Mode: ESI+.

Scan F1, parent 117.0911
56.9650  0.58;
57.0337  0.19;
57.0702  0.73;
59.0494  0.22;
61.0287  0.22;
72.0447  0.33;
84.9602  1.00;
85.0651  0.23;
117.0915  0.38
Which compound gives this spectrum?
Ion C6H13O2+, likely [M+H]+ of C6H12O2; structure open. The spectrum may be mixed. tR 537 s. Collision energy 35.

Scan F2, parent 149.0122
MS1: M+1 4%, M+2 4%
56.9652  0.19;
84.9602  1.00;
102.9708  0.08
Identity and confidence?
Reads as calcium adduct ion (CaC3H9O4+). (p = 0.96). tR 537 s. Collision energy 35.

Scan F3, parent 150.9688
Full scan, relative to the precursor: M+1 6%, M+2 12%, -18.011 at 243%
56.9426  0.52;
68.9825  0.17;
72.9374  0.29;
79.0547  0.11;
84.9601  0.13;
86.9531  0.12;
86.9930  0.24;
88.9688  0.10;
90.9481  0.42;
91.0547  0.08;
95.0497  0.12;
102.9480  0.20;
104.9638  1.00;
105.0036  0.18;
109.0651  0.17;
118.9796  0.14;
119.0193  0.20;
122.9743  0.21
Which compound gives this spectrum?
Reads as inorganic or metal-containing ion. (p = 0.80). tR 537 s. Collision energy 35.

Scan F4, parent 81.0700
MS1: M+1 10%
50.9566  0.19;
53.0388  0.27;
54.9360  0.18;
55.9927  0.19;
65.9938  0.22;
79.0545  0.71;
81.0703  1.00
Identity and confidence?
The ion is C6H9+. This scan alone may not settle the call. tR 537 s. Collision energy 35.

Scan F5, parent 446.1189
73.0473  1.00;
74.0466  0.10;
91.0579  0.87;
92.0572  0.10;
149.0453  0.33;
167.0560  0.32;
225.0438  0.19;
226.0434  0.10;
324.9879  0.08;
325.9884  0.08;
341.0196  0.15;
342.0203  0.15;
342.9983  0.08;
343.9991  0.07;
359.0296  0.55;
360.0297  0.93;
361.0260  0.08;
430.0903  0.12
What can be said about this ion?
Reads as siloxane background ion. (p = 0.95). tR 537 s. Collision energy 35.

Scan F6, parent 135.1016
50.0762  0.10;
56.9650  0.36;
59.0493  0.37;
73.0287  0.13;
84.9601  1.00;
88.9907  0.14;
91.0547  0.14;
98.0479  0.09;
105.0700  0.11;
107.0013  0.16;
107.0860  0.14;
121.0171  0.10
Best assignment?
Best ion formula, uncertain: C6H15O3+. Much of the strong signal is not assigned to this ion. The spectrum may be mixed. tR 537 s. Collision energy 35.

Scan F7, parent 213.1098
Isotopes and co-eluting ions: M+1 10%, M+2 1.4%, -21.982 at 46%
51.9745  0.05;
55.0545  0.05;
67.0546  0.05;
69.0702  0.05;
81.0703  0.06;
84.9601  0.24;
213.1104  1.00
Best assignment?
Best ion formula, uncertain: C9H18NaO4+. tR 538 s. Collision energy 35.

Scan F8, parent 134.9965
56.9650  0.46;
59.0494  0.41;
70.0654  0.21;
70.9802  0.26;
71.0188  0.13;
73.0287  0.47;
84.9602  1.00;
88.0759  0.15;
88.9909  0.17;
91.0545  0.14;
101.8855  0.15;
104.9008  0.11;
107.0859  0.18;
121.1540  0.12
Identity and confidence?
Reads as metal adduct ion. (p = 0.85) The spectrum may be mixed. tR 538 s. Collision energy 35.

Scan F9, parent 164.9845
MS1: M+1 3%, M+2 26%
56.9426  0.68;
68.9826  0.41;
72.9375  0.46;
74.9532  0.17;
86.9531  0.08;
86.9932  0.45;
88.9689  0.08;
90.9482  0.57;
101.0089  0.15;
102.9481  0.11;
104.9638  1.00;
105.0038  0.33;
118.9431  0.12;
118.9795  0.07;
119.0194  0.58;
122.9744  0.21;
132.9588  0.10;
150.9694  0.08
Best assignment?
Reads as inorganic or metal-containing ion. (p = 0.80). tR 539 s. Collision energy 35.

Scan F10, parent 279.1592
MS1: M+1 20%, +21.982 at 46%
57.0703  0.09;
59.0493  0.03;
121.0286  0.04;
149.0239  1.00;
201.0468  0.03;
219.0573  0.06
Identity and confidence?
Likely Dibutyl phthalate, CCCCOC(=O)c1ccccc1C(=O)OCCCC or a close isomer (C16H22O4, [M+H]+). Class: Benzene and substituted derivatives. (p = 0.82). tR 539 s. Collision energy 35.
Ranked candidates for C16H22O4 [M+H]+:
Dibutyl phthalate, CCCCOC(=O)c1ccccc1C(=O)OCCCC 0.82
Diisobutyl phthalate, CC(C)COC(=O)c1ccccc1C(=O)OCC(C)C 0.06
none of these 0.12
Fragment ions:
m/z 57.0703 C4H9+
m/z 149.0239 C8H5O3+ (C8H18O lost)

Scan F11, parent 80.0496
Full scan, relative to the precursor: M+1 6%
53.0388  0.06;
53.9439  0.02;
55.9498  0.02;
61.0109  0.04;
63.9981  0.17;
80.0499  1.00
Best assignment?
Best ion formula, uncertain: C5H6N+. tR 539 s. Collision energy 35.

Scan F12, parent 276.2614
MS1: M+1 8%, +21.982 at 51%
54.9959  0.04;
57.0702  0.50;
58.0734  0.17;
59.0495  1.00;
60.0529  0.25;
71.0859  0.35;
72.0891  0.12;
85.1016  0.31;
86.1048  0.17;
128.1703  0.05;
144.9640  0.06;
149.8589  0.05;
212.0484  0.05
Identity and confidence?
Ion C16H35O3+, likely [M+H]+ of C16H34O3; structure open. The selected precursor is its M+1 isotope peak. (p = 0.92). tR 540 s. Collision energy 35.

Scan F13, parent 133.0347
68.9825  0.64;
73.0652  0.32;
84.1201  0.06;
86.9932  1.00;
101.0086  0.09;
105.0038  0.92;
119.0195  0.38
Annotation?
Reads as magnesium adduct ion (MgC3H9O4+). (p = 0.97) The spectrum may be mixed. tR 540 s. Collision energy 35.

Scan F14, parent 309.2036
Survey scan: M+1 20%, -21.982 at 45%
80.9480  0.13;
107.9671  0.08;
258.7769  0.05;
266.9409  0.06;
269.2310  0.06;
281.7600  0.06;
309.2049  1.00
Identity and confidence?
Best ion formula, uncertain: C16H30NaO4+. This scan alone may not settle the call. tR 541 s. Collision energy 35.

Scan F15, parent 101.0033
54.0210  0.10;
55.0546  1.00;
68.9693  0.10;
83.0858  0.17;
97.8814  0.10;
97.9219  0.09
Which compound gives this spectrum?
The ion is C2H6NaOS+. This ion alone may not settle the call. Much of the strong signal is not assigned to this ion. The spectrum may be mixed. tR 541 s. Collision energy 35.

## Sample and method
Organism or sample type: Vibrio cholerae
MS platform: Thermo Fusion Orbitrap
Strain: N16961 background
Method: rp pos
Material: bacterial cells
Run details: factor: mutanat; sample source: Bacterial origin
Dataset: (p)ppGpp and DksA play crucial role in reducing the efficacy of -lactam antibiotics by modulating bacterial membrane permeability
